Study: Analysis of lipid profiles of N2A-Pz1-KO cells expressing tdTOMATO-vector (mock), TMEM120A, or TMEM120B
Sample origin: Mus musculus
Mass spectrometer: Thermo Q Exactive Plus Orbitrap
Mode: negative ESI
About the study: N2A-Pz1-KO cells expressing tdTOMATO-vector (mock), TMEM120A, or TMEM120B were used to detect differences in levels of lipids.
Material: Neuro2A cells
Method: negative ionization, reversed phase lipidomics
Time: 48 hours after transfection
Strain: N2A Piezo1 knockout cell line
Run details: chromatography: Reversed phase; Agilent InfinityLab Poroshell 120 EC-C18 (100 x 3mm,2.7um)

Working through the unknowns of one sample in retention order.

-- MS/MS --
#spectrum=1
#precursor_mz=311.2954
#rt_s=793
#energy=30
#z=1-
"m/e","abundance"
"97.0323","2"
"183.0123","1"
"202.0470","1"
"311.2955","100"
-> Tentative composition C20H39O2-.

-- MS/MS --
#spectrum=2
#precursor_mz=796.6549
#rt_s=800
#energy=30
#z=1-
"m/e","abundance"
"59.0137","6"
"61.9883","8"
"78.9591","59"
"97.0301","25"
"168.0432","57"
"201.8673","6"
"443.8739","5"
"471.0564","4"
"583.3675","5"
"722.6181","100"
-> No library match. No confident formula. Small ions: 97.0301 C5H5O2-, 59.0137 C2H3O2-.

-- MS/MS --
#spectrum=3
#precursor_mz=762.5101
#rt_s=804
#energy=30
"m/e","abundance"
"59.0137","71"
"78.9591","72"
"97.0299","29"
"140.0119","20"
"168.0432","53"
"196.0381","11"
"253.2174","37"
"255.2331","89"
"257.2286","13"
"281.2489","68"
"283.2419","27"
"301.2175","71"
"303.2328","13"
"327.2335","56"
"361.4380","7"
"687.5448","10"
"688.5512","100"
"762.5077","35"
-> Ion formula C43H73NO8P-; adduct and structure open. Class: Glycerophospholipids. The spectrum may be mixed.

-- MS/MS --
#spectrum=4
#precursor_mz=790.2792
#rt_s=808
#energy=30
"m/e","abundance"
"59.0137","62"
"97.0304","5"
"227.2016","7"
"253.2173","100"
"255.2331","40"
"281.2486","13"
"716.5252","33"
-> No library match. No confident formula. Small ions: 97.0304 C5H5O2-, 59.0137 C2H3O2-. The spectrum may be mixed.

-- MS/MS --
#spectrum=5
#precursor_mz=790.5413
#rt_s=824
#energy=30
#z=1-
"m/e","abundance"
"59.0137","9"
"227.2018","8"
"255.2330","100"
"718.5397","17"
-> Fragment formulas: 255.2330 C16H31O2-, 227.2018 C14H27O2-, 59.0137 C2H3O2-. C45H77NO8P-; most likely C45H78NO8P as [M-H]-. No structure assigned. Class: Glycerophospholipids.
Structure candidates for C45H78NO8P [M-H]-, most likely first: PE-NMe2(22:6(4Z,7Z,10Z,13Z,16Z,19Z)/16:0), CCC=CCC=CCC=CCC=CCC=CCC=CCCC(=O)OCC(COP(=O)(O)OCCN(C)C)OC(=O)CCCCCCCCCCCCCCC, p=0.18; PE-NMe2(16:0/22:6(4Z,7Z,10Z,13Z,16Z,19Z)), CCC=CCC=CCC=CCC=CCC=CCC=CCCC(=O)OC(COC(=O)CCCCCCCCCCCCCCC)COP(=O)(O)OCCN(C)C, p=0.13; PE-NMe2(20:5(5Z,8Z,11Z,14Z,17Z)/18:1(9Z)), CCC=CCC=CCC=CCC=CCC=CCCCC(=O)OCC(COP(=O)(O)OCCN(C)C)OC(=O)CCCCCCCC=CCCCCCCCC, p=0.06; PE-NMe2(18:1(11Z)/20:5(5Z,8Z,11Z,14Z,17Z)), CCC=CCC=CCC=CCC=CCC=CCCCC(=O)OC(COC(=O)CCCCCCCCCC=CCCCCCC)COP(=O)(O)OCCN(C)C, p=0.04; other, p=0.59

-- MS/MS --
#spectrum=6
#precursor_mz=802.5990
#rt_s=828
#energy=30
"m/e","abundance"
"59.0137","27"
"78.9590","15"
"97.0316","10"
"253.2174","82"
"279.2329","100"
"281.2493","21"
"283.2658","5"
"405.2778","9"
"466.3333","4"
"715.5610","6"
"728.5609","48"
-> Probably PC O-34:2, C42H82NO7P, as [M+CH3COO]-.

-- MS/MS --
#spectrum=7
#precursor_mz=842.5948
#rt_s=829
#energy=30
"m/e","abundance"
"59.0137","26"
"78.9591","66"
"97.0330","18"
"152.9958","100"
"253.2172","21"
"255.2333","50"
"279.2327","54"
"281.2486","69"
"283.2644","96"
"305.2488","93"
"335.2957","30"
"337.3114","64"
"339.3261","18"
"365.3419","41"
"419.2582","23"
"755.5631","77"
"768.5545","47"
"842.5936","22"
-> Tentative composition C46H85NO10P-. Class: Glycerophospholipids.

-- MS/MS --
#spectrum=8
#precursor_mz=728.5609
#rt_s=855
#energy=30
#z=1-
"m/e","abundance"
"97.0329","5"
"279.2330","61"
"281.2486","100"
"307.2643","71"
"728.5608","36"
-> C41H79NO7P-; most likely C41H80NO7P as [M-H]-. No structure assigned. Class: Glycerophospholipids.

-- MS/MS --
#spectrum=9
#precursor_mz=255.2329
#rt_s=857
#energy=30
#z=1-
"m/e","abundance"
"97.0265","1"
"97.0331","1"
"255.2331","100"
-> Ion formula C16H31O2-; adduct and structure open. Possibly formed in the source.

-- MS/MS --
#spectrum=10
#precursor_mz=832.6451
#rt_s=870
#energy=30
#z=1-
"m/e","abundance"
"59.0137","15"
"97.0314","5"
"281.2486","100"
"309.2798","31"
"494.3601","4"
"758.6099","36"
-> Assigned ions: 309.2798 C20H37O2-, 281.2486 C18H33O2-. A weak lead: PC O-36:1, C44H88NO7P, [M+CH3COO]-.

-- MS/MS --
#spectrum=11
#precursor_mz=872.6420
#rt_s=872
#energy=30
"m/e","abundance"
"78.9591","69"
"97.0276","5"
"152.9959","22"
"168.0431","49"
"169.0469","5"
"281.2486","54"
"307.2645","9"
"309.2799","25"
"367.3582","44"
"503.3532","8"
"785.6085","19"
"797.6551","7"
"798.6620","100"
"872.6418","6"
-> Fragment formulas: 367.3582 C24H47O2-, 281.2486 C18H33O2-, 168.0431 C4H11NO4P-, 78.9591 O3P-. Ion formula C48H91NO10P-; adduct and structure open. Class: Glycerophospholipids. The spectrum may be mixed.

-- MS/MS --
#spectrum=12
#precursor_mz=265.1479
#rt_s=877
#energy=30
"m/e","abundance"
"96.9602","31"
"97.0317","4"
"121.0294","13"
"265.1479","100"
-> Likely Dodecyl sulfate, CCCCCCCCCCCCOS(=O)(=O)O or a close isomer (C12H26O4S, [M-H]-). Class: Organic sulfuric acids and derivatives.
Structure candidates for C12H26O4S [M-H]-, most likely first: Dodecyl sulfate, CCCCCCCCCCCCOS(=O)(=O)O, p=0.74; other, p=0.26

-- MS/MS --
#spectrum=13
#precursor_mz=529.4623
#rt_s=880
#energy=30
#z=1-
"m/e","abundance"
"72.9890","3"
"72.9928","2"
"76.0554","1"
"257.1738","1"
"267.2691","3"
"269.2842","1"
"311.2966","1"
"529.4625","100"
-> Peaks explained: 311.2966 C20H39O2-, 267.2691 C18H35O-, 72.9928 C2HO3-. Tentative composition C35H61O3-.

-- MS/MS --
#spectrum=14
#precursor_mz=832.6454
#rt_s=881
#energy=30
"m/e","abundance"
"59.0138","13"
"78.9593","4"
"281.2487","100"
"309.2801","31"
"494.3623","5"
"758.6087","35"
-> A weak lead: PC O-36:1, C44H88NO7P, [M+CH3COO]-.

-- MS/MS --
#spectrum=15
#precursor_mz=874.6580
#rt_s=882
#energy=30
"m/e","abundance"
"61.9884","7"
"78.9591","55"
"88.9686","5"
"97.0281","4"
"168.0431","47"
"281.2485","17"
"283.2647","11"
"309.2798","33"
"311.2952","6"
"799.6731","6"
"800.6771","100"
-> Fragment formulas: 309.2798 C20H37O2-, 168.0431 C4H11NO4P-, 78.9591 O3P-. Tentative composition C48H93NO10P-. Class: Glycerophospholipids. The spectrum may be mixed.

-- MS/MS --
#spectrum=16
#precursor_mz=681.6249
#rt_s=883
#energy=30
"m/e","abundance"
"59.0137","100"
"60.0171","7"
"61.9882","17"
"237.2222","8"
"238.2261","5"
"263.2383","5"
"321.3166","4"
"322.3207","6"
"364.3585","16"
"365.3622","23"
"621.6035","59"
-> Ion formula C42H82NO5-; adduct and structure open. Class: Sphingolipids. The selected precursor is its M+1 isotope peak.

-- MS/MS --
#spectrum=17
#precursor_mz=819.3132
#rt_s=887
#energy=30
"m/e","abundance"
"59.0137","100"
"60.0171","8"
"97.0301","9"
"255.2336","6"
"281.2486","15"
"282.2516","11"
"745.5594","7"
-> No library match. No confident formula. Small ions: 97.0301 C5H5O2-, 59.0137 C2H3O2-.

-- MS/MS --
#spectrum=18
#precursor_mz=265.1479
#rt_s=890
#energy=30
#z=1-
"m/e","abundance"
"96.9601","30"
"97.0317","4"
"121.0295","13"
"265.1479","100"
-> Likely Dodecyl sulfate, CCCCCCCCCCCCOS(=O)(=O)O or a close isomer (C12H26O4S, [M-H]-). Class: Organic sulfuric acids and derivatives.
Structure candidates for C12H26O4S [M-H]-, most likely first: Dodecyl sulfate, CCCCCCCCCCCCOS(=O)(=O)O, p=0.73; other, p=0.27

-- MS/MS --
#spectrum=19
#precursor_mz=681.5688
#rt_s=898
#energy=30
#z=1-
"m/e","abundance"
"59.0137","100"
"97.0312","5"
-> Tentative composition C41H77O7-.

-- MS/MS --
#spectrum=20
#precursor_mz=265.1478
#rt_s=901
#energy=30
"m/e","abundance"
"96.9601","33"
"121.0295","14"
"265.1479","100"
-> Likely Dodecyl sulfate, CCCCCCCCCCCCOS(=O)(=O)O or a close isomer (C12H26O4S, [M-H]-). Class: Organic sulfuric acids and derivatives.
Structure candidates for C12H26O4S [M-H]-, most likely first: Dodecyl sulfate, CCCCCCCCCCCCOS(=O)(=O)O, p=0.74; other, p=0.26

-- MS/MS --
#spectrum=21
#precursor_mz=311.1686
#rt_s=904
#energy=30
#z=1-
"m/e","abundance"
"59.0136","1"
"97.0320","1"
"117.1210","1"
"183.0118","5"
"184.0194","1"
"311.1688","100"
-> Fragment formulas: 183.0118 C8H7O3S-, 59.0136 C2H3O2-. Tentative composition C17H27O3S-.
Structure candidates for C17H28O3S [M-H]-, most likely first: 4-undecan-3-ylbenzenesulfonic acid, CCCCCCCCC(CC)c1ccc(S(=O)(=O)O)cc1, p=0.23; 4-undecylbenzenesulfonic acid, CCCCCCCCCCCc1ccc(S(=O)(=O)O)cc1, p=0.09; C11-LAS, CCCCCCC(CCCC)c1ccc(S(=O)(=O)O)cc1, p=0.05; 4-undecan-2-ylbenzenesulfonic acid, CCCCCCCCCC(C)c1ccc(S(=O)(=O)O)cc1, p=0.03; other, p=0.60

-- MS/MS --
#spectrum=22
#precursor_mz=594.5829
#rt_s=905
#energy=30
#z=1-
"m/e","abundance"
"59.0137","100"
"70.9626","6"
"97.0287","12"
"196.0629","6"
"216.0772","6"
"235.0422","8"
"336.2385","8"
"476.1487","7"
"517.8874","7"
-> Tentative composition C38H76NO3-.

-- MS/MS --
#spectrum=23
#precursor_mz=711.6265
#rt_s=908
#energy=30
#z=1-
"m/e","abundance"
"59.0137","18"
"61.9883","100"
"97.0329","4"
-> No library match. Candidate ion formulas, none certain: C42H83N2O6- 0.39. Small ions: 59.0137 C2H3O2-.

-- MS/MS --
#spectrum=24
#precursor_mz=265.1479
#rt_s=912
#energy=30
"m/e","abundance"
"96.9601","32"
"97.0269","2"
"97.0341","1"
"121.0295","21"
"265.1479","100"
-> Likely Dodecyl sulfate, CCCCCCCCCCCCOS(=O)(=O)O or a close isomer (C12H26O4S, [M-H]-). Class: Organic sulfuric acids and derivatives.
Structure candidates for C12H26O4S [M-H]-, most likely first: Dodecyl sulfate, CCCCCCCCCCCCOS(=O)(=O)O, p=0.73; other, p=0.27

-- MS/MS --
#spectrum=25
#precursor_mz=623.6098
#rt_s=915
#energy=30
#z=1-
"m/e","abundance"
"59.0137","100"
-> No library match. Candidate ion formulas, none certain: C39H79N2O3- 0.20. Small ions: 59.0137 C2H3O2-.
